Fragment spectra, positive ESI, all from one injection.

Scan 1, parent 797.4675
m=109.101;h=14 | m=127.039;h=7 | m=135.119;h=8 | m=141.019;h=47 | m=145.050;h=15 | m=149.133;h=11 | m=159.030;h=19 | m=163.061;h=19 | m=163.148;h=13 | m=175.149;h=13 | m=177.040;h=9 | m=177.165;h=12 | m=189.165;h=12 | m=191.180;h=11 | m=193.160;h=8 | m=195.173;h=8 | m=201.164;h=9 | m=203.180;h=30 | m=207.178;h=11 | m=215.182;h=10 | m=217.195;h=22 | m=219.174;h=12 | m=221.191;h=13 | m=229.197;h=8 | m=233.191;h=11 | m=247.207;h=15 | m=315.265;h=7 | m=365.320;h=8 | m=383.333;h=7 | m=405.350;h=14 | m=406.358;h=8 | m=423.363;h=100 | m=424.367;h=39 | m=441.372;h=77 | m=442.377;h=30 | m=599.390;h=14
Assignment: [M+H]+ of C42H68O14; a weak lead is Soyasaponin III, CC1(C)CC(O)C2(C)CCC3(C)C(=CCC4C5(C)CCC(OC6OC(C(=O)O)C(O)C(O)C6OC6OC(CO)C(O)C(O)C6O)C(C)(CO)C5CCC43C)C2C1 or something close to it. Class: Prenol lipids. Estimated probability 0.69. It comes off at 5.4 min.
Peak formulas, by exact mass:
- 441.372 C30H49O2+
- 423.363 C30H47O+
- 405.350 C30H45+
- 383.333 C27H43O+
- 365.320 C27H41+
- 247.207 C17H27O+
- 233.191 C16H25O+
- 221.191 C15H25O+
- 219.174 C15H23O+
- 217.195 C16H25+
- 203.180 C15H23+
- 201.164 C15H21+
- 191.180 C14H23+
- 189.165 C14H21+
- 177.165 C13H21+
- 177.040 C6H9O6+
- 175.149 C13H19+
- 163.148 C12H19+
- 163.061 C6H11O5+
- 159.030 C6H7O5+
- 149.133 C11H17+
- 145.050 C6H9O4+
- 141.019 C6H5O4+
- 127.039 C6H7O3+
- 109.101 C8H13+
Ranked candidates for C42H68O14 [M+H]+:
- Soyasaponin III, CC1(C)CC(O)C2(C)CCC3(C)C(=CCC4C5(C)CCC(OC6OC(C(=O)O)C(O)C(O)C6OC6OC(CO)C(O)C(O)C6O)C(C)(CO)C5CCC43C)C2C1 (0.69)
- CC1(C)CC2C3=CCC4C5(C)CCC(OC6OC(C(=O)O)C(O)C(O)C6OC6OC(CO)C(O)C(O)C6O)C(C)(CO)C5CCC4(C)C3(C)CCC2(C)CC1O (0.07)
- not listed (0.24)

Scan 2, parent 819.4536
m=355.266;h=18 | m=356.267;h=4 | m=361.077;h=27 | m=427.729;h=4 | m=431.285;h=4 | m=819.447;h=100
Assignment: [M+Na]+ of C42H68O14; a weak lead is Soyasaponin III, CC1(C)CC(O)C2(C)CCC3(C)C(=CCC4C5(C)CCC(OC6OC(C(=O)O)C(O)C(O)C6OC6OC(CO)C(O)C(O)C6O)C(C)(CO)C5CCC43C)C2C1 or something close to it. Class: Prenol lipids. Estimated probability 0.51. It comes off at 5.4 min.
Peak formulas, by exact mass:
- 819.447 precursor
- 355.266 C24H35O2+
Ranked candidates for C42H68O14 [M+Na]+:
- Soyasaponin III, CC1(C)CC(O)C2(C)CCC3(C)C(=CCC4C5(C)CCC(OC6OC(C(=O)O)C(O)C(O)C6OC6OC(CO)C(O)C(O)C6O)C(C)(CO)C5CCC43C)C2C1 (0.42)
- CC1(C)CC2C3=CCC4C5(C)CCC(OC6OC(C(=O)O)C(O)C(O)C6OC6OC(CO)C(O)C(O)C6O)C(C)(CO)C5CCC4(C)C3(C)CCC2(C)CC1O (0.09)
- CC1(C)CCC2(C(=O)O)CCC3(C)C(CCC4C5(C)CCCC(C)(OC6OC(C(=O)O)C(O)C(O)C6OC6OC(CO)C(O)C(O)C6O)C5CCC43C)C2(C)C1 (0.07)
- not listed (0.42)

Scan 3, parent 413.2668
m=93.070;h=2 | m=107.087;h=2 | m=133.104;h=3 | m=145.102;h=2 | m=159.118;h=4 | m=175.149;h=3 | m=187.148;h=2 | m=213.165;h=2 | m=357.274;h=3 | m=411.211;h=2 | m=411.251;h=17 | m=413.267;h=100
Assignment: Likely formula C24H38O4 ([M+Na]+, ion C24H38NaO4+). It comes off at 5.5 min.

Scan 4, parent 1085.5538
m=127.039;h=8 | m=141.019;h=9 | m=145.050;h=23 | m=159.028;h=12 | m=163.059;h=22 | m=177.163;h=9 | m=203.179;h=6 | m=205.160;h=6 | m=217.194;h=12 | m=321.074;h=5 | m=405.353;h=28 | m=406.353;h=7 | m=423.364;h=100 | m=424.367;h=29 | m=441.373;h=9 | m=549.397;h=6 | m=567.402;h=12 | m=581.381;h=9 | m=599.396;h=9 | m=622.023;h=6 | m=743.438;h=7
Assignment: [M+H]+ of C54H84O22; a weak lead is CC1=C(O)C(=O)CC(OC2CC(C)(C)CC3C4=CCC5C6(C)CCC(OC7OC(C(=O)O)C(O)C(O)C7OC7OC(CO)C(O)C(O)C7OC7OC(CO)C(O)C(O)C7O)C(C)(CO)C6CCC5(C)C4(C)CCC23C)O1 or something close to it. Class: Prenol lipids. Estimated probability 0.69. It comes off at 5.5 min.
Peak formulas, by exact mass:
- 743.438 C42H63O11+
- 599.396 C36H55O7+
- 441.373 C30H49O2+
- 423.364 C30H47O+
- 405.353 C30H45+
- 205.160 C14H21O+
- 159.028 C6H7O5+
- 145.050 C6H9O4+
- 141.019 C6H5O4+
- 127.039 C6H7O3+
Ranked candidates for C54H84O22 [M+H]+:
- CC1=C(O)C(=O)CC(OC2CC(C)(C)CC3C4=CCC5C6(C)CCC(OC7OC(C(=O)O)C(O)C(O)C7OC7OC(CO)C(O)C(O)C7OC7OC(CO)C(O)C(O)C7O)C(C)(CO)C6CCC5(C)C4(C)CCC23C)O1 (0.69)
- CC1=C(O)C(=O)CC(OC23CCC(C)(C)CC2C2=CCC4C5(C)CCC(OC6OC(C(=O)O)C(O)C(O)C6OC6OC(CO)C(O)C(O)C6OC6OC(CO)C(O)C(O)C6O)C(C)(CO)C5CCC4(C)C2(C)CC3C)O1 (0.07)
- not listed (0.24)

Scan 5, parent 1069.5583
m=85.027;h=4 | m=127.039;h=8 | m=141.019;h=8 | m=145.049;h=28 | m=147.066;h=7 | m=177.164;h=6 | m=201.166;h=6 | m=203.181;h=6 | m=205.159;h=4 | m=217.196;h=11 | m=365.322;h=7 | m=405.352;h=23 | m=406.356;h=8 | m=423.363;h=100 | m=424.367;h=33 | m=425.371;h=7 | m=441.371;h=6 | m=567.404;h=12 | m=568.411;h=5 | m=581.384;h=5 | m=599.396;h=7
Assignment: [M+H]+ of C54H84O21; probably Soyasaponin bg, CC1=C(O)C(=O)CC(OC2CC(C)(C)CC3C4=CCC5C6(C)CCC(OC7OC(C(=O)O)C(O)C(O)C7OC7OC(CO)C(O)C(O)C7OC7OC(C)C(O)C(O)C7O)C(C)(CO)C6CCC5(C)C4(C)CCC23C)O1 or a near isomer. Estimated probability 0.72. It comes off at 5.6 min.
Peak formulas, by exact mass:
- 599.396 C36H55O7+
- 441.371 C30H49O2+
- 423.363 C30H47O+
- 405.352 C30H45+
- 365.322 C27H41+
- 217.196 C16H25+
- 205.159 C14H21O+
- 203.181 C15H23+
- 177.164 C13H21+
- 147.066 C6H11O4+
- 145.049 C6H9O4+
- 141.019 C6H5O4+
- 127.039 C6H7O3+
Ranked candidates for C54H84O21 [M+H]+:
- Soyasaponin bg, CC1=C(O)C(=O)CC(OC2CC(C)(C)CC3C4=CCC5C6(C)CCC(OC7OC(C(=O)O)C(O)C(O)C7OC7OC(CO)C(O)C(O)C7OC7OC(C)C(O)C(O)C7O)C(C)(CO)C6CCC5(C)C4(C)CCC23C)O1 (0.72)
- not listed (0.28)

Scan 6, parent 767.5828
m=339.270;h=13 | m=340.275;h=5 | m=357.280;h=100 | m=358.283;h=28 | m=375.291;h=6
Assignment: [M+H]+ of C48H78O7; a weak lead is CC(CCC(=O)OC1CCC2(C)C(CCC3C2CC(O)C2(C)C(C(C)CCC(=O)O)CCC32)C1)C1CCC2C3CCC4CC(O)CCC4(C)C3CC(O)C12C or something close to it. Class: Steroids and steroid derivatives. Estimated probability 0.52. It comes off at 5.6 min.
Peak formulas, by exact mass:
- 375.291 C24H39O3+
- 357.280 C24H37O2+
- 339.270 C24H35O+
Ranked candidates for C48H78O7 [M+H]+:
- CC(CCC(=O)OC1CCC2(C)C(C1)CC(O)C1C2CCC2(C)C(C(C)CCC(=O)O)CCC12)C1CCC2C3C(O)CC4CC(O)CCC4(C)C3CCC12C (0.12)
- CC(CCC(=O)OC1CCC2(C)C(CCC3C2CC(O)C2(C)C(C(C)CCC(=O)O)CCC32)C1)C1CCC2C3CCC4CC(O)CCC4(C)C3CC(O)C12C (0.08)
- CC(CCC(=O)O)C1CCC2C3C(O)CC4CC(OC(=O)CCC(C)C5CCC6C7CCC8CC(O)CCC8(C)C7CC(O)C56C)CCC4(C)C3CCC12C (0.03)
- CC(CCC(=O)OC1CCC2(C)C(C1)CC(O)C1C2CCC2(C)C(C(C)CCC(=O)O)CCC12)C1CCC2C3CC(O)C4CC(O)CCC4(C)C3CCC12C (0.03)
- CC(CCC(=O)OC1CC2CC(O)CCC2(C)C2CCC3(C)C(C(C)CCC(=O)O)CCC3C12)C1CCC2C3C(O)CC4CC(O)CCC4(C)C3CCC12C (0.03)
- not listed (0.71)

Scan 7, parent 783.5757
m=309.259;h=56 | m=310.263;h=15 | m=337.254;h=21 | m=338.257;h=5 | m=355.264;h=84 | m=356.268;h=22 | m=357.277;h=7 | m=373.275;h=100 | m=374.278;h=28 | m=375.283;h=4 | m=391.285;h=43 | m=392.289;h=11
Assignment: Tentative composition C48H79O8+. This scan alone may not settle the call. Estimated probability 0.72. It comes off at 5.6 min.
Peak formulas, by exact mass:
- 391.285 C24H39O4+
- 373.275 C24H37O3+
- 355.264 C24H35O2+
- 337.254 C24H33O+
- 309.259 C23H33+
Ranked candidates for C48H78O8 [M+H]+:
- CC(CCC(=O)O)C1CCC2C3C(O)CC4CC(OC(=O)CCC(C)C5CCC6C7C(O)CC8CC(O)CCC8(C)C7CC(O)C56C)CCC4(C)C3CCC12C (0.24)
- CC(CCC(=O)OC1CCC2(C)C(C1)CC(O)C1C2CC(O)C2(C)C(C(C)CCC(=O)O)CCC12)C1CCC2C3CCC4CC(O)CCC4(C)C3CC(O)C12C (0.06)
- CC(CCC(=O)OC1CCC2(C)C(C1)CC(O)C1C2CC(O)C2(C)C(C(C)CCC(=O)O)CCC12)C1CCC2C3C(O)CC4CC(O)CCC4(C)C3CCC12C (0.05)
- not listed (0.65)

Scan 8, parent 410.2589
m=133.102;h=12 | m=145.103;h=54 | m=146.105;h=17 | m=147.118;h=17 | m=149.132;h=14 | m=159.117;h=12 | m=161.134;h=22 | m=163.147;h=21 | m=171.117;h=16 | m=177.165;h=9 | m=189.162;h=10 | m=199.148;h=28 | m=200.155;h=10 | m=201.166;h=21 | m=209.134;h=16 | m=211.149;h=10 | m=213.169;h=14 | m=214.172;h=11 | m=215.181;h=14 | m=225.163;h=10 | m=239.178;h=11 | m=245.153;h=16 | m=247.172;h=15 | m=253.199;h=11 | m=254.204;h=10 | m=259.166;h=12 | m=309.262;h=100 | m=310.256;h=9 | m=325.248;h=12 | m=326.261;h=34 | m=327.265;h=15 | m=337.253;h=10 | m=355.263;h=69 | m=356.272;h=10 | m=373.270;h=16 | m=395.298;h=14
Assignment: By mass alone: 171.117 C13H15+, 161.134 C12H17+, 159.117 C12H15+, 133.102 C10H13+. No confident formula. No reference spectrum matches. It comes off at 5.7 min.

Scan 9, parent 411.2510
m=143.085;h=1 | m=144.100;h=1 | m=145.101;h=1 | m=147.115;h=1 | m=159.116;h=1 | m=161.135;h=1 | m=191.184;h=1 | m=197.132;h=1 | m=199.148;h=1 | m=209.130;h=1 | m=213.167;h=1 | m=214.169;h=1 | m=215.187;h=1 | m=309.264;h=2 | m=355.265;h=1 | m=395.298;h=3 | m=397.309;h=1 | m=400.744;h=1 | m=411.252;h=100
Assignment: Tentative composition C24H36NaO4+. Estimated probability 0.66. It comes off at 5.7 min.
Peak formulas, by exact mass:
- 411.252 precursor
- 199.148 C15H19+
- 197.132 C15H17+
- 159.116 C12H15+
- 145.101 C11H13+
- 143.085 C11H11+

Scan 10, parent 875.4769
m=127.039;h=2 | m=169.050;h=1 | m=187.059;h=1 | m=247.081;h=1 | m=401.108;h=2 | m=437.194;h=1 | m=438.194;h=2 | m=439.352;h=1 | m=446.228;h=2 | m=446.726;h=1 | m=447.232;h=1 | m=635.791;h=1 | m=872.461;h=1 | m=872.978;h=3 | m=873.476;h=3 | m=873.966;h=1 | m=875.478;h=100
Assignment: Ion formula C45H72NaO15+; adduct and structure open. This ion alone may not settle the call. It comes off at 5.8 min.

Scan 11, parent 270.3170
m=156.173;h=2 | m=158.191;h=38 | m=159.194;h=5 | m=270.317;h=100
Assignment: Likely Dimethyldioctylammonium, CCCCCCCC[N+](C)(C)CCCCCCCC (C18H40N, [M]+). Class: Organonitrogen compounds. Estimated probability 0.83. It comes off at 6.1 min.
Peak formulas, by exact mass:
- 270.317 precursor
- 158.191 C10H24N+ loss of C8H16
Ranked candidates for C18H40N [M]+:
- Dimethyldioctylammonium, CCCCCCCC[N+](C)(C)CCCCCCCC (0.83)
- not listed (0.17)

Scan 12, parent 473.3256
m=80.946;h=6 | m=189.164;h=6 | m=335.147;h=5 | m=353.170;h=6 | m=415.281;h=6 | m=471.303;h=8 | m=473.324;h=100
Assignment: Tentative composition C27H46NaO5+. This scan alone may not settle the call. It comes off at 6.1 min.

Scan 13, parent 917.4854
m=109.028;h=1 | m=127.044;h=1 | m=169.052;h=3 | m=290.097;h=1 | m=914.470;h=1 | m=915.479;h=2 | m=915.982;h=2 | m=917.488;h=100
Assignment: Ion formula C47H74NaO16+; adduct and structure open. This ion alone may not settle the call. It comes off at 6.2 min.

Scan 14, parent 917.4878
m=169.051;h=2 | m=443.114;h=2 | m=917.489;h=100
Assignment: Likely formula C47H74O16 ([M+Na]+, ion C47H74NaO16+). This ion alone may not settle the call. Estimated probability 0.75. It comes off at 6.2 min.
Peak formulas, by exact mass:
- 917.489 precursor
- 443.114 C26H19O7+
- 169.051 C8H9O4+

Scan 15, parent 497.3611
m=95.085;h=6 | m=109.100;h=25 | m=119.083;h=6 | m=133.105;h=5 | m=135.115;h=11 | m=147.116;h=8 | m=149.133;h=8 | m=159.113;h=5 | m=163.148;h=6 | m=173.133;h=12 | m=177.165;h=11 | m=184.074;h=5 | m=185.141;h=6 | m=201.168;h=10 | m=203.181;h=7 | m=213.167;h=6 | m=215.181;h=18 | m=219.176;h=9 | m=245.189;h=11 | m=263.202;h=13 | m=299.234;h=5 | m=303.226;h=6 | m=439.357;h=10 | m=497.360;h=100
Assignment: Tentative composition C32H49O4+. This scan alone may not settle the call. Estimated probability 0.74. It comes off at 6.4 min.
Peak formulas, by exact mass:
- 497.360 precursor
- 439.357 C30H47O2+ loss of C2H2O2
- 263.202 C17H27O2+
- 245.189 C17H25O+
- 219.176 C15H23O+
- 215.181 C16H23+
- 203.181 C15H23+
- 184.074 C9H12O4+•
- 177.165 C13H21+
- 173.133 C13H17+
- 163.148 C12H19+
- 149.133 C11H17+
- 147.116 C11H15+

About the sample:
Source: Acinonyx jubatus
Acquired on: maXis
Preparation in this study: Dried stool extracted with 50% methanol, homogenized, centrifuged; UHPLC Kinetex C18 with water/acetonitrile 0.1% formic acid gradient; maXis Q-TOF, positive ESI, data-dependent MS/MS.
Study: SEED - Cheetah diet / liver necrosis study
